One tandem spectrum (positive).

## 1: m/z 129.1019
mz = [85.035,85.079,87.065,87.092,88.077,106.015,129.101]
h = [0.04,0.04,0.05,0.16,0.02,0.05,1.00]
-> Ion C6H13N2O+, likely [M+H]+ of C6H12N2O; structure open. Eluted at 875 s.

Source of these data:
Organism or sample type: Citrus sinensis
Mass spectrometer: maXis 4G
Preparation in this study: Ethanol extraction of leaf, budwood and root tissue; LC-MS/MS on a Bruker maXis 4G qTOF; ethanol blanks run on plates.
Sample: genotype: rootstock Sour Orange; setting: orchard grove; disease rating: 1.5; health: Survivor; strain: Parson Brown scion; material: Leaf; extract: ethanol
Data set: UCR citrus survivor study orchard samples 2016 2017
